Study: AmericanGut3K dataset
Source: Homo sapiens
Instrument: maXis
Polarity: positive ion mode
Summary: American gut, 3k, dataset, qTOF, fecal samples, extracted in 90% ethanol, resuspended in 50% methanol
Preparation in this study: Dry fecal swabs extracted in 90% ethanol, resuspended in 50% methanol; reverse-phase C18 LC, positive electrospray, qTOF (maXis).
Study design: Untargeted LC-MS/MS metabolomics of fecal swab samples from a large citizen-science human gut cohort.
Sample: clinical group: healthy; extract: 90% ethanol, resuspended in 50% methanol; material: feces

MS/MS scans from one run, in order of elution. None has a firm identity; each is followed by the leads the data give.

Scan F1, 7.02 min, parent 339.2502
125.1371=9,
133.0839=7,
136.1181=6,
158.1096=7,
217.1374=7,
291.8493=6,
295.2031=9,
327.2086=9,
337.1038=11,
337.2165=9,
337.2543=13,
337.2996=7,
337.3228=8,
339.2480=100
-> Ion formula probably C18H36NaO4+. A better scan would help confirm this.

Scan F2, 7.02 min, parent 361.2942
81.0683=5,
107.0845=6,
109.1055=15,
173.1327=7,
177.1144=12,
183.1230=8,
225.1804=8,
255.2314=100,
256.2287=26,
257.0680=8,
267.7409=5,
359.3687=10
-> Fragment formulas: 255.2314 C16H31O2+, 173.1327 C13H17+, 107.0845 C8H11+. C20H41O5+; most likely C20H40O5 as [M+H]+. No structure assigned.
Possible structures for C20H40O5 [M+H]+ (probability): 2-[2-(2-hydroxyethoxy)ethoxy]ethyl tetradecanoate, CCCCCCCCCCCCCC(=O)OCCOCCOCCO, p=0.46; [(4R,6R)-4-hydroxy-1,1-dimethoxypentadecan-6-yl] propanoate, CCCCCCCCCC(CC(O)CCC(OC)OC)OC(=O)CC, p=0.04; CC(C)C(=O)OCC(C)(C)C(O)C(C)CC(O)C(C)(C)C(O)C(C)C, p=0.04; none of these, p=0.46

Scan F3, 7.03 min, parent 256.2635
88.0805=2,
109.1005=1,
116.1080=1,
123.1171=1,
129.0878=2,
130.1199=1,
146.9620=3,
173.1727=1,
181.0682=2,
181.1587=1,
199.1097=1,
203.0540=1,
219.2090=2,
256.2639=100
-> Main product ions: 123.1171 C9H15+, 109.1005 C8H13+. Ion formula probably C16H34NO+.

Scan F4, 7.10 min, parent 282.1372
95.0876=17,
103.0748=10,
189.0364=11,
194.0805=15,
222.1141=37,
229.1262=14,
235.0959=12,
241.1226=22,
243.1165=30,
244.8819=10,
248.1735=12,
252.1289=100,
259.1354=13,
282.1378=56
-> No formula scored well. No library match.

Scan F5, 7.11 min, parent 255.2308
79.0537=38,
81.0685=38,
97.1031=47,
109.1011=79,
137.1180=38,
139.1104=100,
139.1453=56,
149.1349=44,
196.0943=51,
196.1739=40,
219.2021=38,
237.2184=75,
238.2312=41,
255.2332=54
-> Fragments: 139.1104 C9H15O+, 109.1011 C8H13+, 79.0537 C6H7+. Ion formula C16H31O2+; adduct and structure open. Much of the strong signal is not assigned to this ion.

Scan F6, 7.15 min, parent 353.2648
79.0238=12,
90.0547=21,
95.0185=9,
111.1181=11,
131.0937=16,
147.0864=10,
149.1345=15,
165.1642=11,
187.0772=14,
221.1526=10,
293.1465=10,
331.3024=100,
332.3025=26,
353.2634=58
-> Ion formula probably C19H38NaO4+. This ion alone may not settle the call. Much of the strong signal is not assigned to this ion.

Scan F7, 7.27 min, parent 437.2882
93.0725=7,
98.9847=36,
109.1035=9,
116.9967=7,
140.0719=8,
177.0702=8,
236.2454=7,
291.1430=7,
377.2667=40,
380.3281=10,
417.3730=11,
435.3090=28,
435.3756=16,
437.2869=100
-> Precursor loses C2H4O2 to 377.2667. Ion formula probably C23H42NaO6+. A better scan would help confirm this.

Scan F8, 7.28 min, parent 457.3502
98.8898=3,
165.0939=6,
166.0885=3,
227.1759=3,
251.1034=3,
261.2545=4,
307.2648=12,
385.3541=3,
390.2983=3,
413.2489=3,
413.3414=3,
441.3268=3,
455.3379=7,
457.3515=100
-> Ion formula probably C26H49O6+. A better scan would help confirm this.
